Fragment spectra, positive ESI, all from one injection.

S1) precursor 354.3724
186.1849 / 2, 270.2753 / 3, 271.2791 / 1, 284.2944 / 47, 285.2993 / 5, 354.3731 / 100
Ion C23H48NO+, likely [M+H]+ of C23H47NO; structure open. A better scan would help confirm this. Confidence 0.83. RT 9.6 min.
Fragment ions: 186.1849 C11H24NO+ | 284.2944 C18H38NO+ loss of C5H10 | 354.3731 C23H48NO+ precursor

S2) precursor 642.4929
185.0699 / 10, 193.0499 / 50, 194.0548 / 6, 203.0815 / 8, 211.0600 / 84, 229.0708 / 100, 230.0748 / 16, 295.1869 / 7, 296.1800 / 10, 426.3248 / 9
Tentative composition C36H68NO8+. This ion alone may not settle the call. Confidence 0.56. RT 10.3 min.
Fragment ions: 193.0499 C10H9O4+ | 211.0600 C10H11O5+ | 229.0708 C10H13O6+

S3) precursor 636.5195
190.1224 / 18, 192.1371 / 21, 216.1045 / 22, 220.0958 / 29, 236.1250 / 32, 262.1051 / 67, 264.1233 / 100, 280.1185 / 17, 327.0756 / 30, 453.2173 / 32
Tentative composition C38H70NO6+. A better scan would help confirm this. RT 10.5 min.

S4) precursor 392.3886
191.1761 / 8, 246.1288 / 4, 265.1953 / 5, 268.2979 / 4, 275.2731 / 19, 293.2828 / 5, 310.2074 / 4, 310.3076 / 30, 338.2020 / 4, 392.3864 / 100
Tentative composition C26H50NO+. A better scan would help confirm this. RT 9.8 min.

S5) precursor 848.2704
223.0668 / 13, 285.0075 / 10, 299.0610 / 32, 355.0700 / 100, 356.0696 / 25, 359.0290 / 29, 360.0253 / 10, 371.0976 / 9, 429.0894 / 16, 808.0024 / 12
Reads as siloxane background ion. Confidence 0.95. RT 9.6 min.

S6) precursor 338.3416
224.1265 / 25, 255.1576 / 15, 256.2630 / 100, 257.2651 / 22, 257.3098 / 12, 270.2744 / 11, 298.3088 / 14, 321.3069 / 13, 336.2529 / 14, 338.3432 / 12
Ion C22H44NO+, likely [M+H]+ of C22H43NO; structure open. A better scan would help confirm this. Confidence 0.75. RT 9.9 min.
Fragment ions: 256.2630 C16H34NO+ loss of C6H10 | 298.3088 C19H40NO+ loss of C3H4 | 338.3432 C22H44NO+ precursor
Ranked candidates for C22H43NO [M+H]+: 0.27 N-cyclohexylhexadecanamide, CCCCCCCCCCCCCCCC(=O)NC1CCCCC1 | 0.73 none of these

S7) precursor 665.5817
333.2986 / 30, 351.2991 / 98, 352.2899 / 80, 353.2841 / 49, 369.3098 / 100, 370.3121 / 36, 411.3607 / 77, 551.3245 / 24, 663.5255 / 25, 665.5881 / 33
Tentative composition C40H77N2O5+. RT 9.5 min.

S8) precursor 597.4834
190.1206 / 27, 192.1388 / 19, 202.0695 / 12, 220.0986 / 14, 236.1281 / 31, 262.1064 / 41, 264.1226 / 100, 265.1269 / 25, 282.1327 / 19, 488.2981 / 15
Tentative composition C34H65N2O6+. This ion alone may not settle the call. Confidence 0.72. RT 9.8 min.
Fragment ions: 192.1388 C12H18NO+ | 236.1281 C13H18NO3+ | 262.1064 C14H16NO4+ | 264.1226 C14H18NO4+ | 282.1327 C14H20NO5+

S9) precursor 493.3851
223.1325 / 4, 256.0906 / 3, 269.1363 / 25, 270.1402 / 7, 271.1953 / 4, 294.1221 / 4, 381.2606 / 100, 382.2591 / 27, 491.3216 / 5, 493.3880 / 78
Ion C28H54NaO5+, likely [M+Na]+ of C28H54O5; structure open. Confidence 0.83. RT 10.5 min.
Fragment ions: 223.1325 C13H19O3+ | 269.1363 C12H22NaO5+ | 381.2606 C20H38NaO5+ | 493.3880 C28H54NaO5+ precursor
Ranked candidates for C28H54O5 [M+Na]+: 0.21 2-ethylhexyl 6-[6-(2-ethylhexoxy)-6-oxohexoxy]hexanoate, CCCCC(CC)COC(=O)CCCCCOCCCCCC(=O)OCC(CC)CCCC | 0.03 CCCCC(CC)COC(=O)CC(OCC(CC)CCCC)C(=O)OCC(CC)CCCC (in silico) | 0.76 none of these

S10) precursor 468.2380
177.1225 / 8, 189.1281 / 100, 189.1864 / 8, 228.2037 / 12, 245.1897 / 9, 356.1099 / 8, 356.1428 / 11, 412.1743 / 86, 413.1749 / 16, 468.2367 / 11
Tentative composition C27H34NO6+. A better scan would help confirm this. Confidence 0.79. RT 9.8 min.
Fragment ions: 189.1281 C13H17O+ | 245.1897 C17H25O+ | 412.1743 C23H26NO6+ loss of C4H8 | 468.2367 C27H34NO6+ precursor

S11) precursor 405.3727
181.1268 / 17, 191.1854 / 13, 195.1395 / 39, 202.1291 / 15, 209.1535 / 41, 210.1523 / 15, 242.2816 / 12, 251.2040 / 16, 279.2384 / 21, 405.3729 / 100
Tentative composition C27H49O2+. RT 10.2 min.

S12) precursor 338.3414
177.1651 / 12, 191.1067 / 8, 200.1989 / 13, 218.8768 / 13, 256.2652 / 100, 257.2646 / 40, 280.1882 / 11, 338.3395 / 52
Tentative composition C22H44NO+. A better scan would help confirm this. RT 9.8 min.

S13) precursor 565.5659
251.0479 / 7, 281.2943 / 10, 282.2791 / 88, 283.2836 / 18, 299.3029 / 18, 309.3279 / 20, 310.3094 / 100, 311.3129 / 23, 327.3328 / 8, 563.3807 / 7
Tentatively N-[2-(hexadecanoylamino)ethyl]octadecanamide, CCCCCCCCCCCCCCCCCC(=O)NCCNC(=O)CCCCCCCCCCCCCCC or a related isomer (C36H72N2O2, [M+H]+). A better scan would help confirm this. Confidence 0.69. RT 9.5 min.
Fragment ions: 281.2943 C18H37N2+ | 282.2791 C18H36NO+ | 310.3094 C20H40NO+
Ranked candidates for C36H72N2O2 [M+H]+: 0.69 N-[2-(hexadecanoylamino)ethyl]octadecanamide, CCCCCCCCCCCCCCCCCC(=O)NCCNC(=O)CCCCCCCCCCCCCCC | 0.31 none of these

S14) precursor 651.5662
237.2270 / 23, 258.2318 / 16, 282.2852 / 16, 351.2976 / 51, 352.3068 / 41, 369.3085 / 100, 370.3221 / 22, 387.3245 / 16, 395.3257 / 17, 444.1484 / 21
Tentative composition C39H75N2O5+. RT 9.7 min.

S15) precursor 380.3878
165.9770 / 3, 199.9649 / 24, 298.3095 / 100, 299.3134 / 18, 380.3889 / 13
Ion C25H50NO+, likely [M+H]+ of C25H49NO; structure open. Confidence 0.73. RT 9.9 min.
Fragment ions: 298.3095 C19H40NO+ loss of C6H10 | 380.3889 C25H50NO+ precursor

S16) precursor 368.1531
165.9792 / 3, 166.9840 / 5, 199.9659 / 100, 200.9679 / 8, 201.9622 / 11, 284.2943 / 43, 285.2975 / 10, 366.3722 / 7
Tentative composition C19H30NS3+. Some main peaks are unassigned, so the spectrum may be mixed. RT 9.6 min.

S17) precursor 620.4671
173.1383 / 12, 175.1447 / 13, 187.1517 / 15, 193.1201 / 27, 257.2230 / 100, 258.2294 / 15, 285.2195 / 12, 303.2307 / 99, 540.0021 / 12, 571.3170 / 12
Tentative composition C40H62NO4+. A better scan would help confirm this. Some main peaks are unassigned, so the spectrum may be mixed. RT 10.1 min.

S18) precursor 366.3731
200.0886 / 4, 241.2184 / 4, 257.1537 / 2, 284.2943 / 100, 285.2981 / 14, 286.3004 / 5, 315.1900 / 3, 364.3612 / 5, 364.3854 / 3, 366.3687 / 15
[M+H]+ of C24H47NO; probably N-cyclohexyloctadecanamide, CCCCCCCCCCCCCCCCCC(=O)NC1CCCCC1 or a near isomer. A better scan would help confirm this. Confidence 0.73. RT 10.0 min.
Fragment ions: 284.2943 C18H38NO+ loss of C6H10 | 366.3687 C24H48NO+ precursor
Ranked candidates for C24H47NO [M+H]+: 0.73 N-cyclohexyloctadecanamide, CCCCCCCCCCCCCCCCCC(=O)NC1CCCCC1 | 0.27 none of these

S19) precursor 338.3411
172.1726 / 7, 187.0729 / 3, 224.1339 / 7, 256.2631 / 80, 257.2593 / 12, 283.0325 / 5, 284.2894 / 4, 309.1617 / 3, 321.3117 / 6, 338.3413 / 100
Tentative composition C22H44NO+. Confidence 0.82. RT 9.6 min.
Fragment ions: 256.2631 C16H34NO+ loss of C6H10 | 338.3413 C22H44NO+ precursor
Ranked candidates for C22H43NO [M+H]+: 0.11 N-cyclohexylhexadecanamide, CCCCCCCCCCCCCCCC(=O)NC1CCCCC1 | 0.89 none of these

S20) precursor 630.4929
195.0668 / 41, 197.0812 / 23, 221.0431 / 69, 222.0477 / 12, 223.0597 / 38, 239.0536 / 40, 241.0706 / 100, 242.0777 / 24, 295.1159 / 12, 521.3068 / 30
Tentative composition C35H68NO8+. A better scan would help confirm this. Confidence 0.83. RT 10.2 min.
Fragment ions: 195.0668 C13H9NO+• | 197.0812 C10H13O4+ | 223.0597 C11H11O5+ | 241.0706 C11H13O6+ | 242.0777 C11H14O6+• | 295.1159 C15H19O6+

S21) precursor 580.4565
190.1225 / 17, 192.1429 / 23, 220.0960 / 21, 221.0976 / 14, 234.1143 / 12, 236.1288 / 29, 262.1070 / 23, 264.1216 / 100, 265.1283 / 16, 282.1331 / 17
Tentative composition C34H62NO6+. This ion alone may not settle the call. Confidence 0.77. RT 9.8 min.
Fragment ions: 190.1225 C12H16NO+ | 220.0960 C12H14NO3+ | 236.1288 C13H18NO3+ | 262.1070 C14H16NO4+ | 264.1216 C14H18NO4+ | 282.1331 C14H20NO5+

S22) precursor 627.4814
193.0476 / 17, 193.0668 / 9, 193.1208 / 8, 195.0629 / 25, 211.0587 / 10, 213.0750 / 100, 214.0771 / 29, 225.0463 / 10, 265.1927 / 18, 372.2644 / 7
Tentative composition C36H67O8+. This ion alone may not settle the call. Confidence 0.54. RT 10.3 min.
Fragment ions: 213.0750 C10H13O5+

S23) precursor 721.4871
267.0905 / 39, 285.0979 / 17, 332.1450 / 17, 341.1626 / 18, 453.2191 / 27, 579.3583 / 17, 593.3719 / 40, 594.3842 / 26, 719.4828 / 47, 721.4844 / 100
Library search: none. No confident formula. RT 10.1 min.

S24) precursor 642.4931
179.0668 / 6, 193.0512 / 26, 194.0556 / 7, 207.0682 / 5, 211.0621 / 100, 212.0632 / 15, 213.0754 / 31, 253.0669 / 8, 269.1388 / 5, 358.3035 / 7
Tentative composition C36H68NO8+. This ion alone may not settle the call. Confidence 0.89. RT 10.4 min.
Fragment ions: 193.0512 C13H7NO+• | 211.0621 C13H9NO2+• | 213.0754 C10H13O5+ | 269.1388 C14H21O5+

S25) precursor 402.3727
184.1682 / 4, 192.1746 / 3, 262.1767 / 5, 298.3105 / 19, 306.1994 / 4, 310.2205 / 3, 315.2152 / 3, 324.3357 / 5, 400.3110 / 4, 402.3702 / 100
Tentative composition C27H48NO+. RT 9.6 min.

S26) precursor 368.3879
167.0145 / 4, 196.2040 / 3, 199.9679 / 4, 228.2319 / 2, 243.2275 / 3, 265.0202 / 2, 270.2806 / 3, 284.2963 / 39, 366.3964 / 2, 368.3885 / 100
Tentative composition C24H50NO+. A better scan would help confirm this. RT 10.4 min.

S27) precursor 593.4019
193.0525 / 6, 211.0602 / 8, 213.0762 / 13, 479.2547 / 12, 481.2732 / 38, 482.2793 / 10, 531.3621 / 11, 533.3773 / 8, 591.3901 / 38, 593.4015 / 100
Tentative composition C32H58NaO8+. A better scan would help confirm this. RT 9.6 min.

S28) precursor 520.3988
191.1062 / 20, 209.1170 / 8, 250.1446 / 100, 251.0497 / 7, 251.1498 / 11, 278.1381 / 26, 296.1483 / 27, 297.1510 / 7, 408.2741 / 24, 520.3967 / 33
Tentative composition C31H54NO5+. A better scan would help confirm this. Confidence 0.79. RT 9.6 min.
Fragment ions: 191.1062 C12H15O2+ | 209.1170 C12H17O3+ | 250.1446 C14H20NO3+ | 278.1381 C15H20NO4+ | 296.1483 C15H22NO5+ | 408.2741 C23H38NO5+ | 520.3967 C31H54NO5+ precursor

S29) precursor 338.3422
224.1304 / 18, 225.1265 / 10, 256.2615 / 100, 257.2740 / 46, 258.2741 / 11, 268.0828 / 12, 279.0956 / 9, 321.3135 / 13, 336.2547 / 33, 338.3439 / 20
Tentative composition C22H44NO+. A better scan would help confirm this. RT 9.9 min.

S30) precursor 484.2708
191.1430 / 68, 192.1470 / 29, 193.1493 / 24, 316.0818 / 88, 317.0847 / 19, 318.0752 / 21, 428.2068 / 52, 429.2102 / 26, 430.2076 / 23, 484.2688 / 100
Ion C29H34N5O2+, likely [M+H]+ of C29H33N5O2; structure open. A better scan would help confirm this. Confidence 0.71. RT 10.2 min.
Fragment ions: 191.1430 C13H19O+ | 316.0818 C17H10N5O2+ | 428.2068 C25H26N5O2+ loss of C4H8 | 484.2688 C29H34N5O2+ precursor

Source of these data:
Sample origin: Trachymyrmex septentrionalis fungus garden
MS platform: maXis
Run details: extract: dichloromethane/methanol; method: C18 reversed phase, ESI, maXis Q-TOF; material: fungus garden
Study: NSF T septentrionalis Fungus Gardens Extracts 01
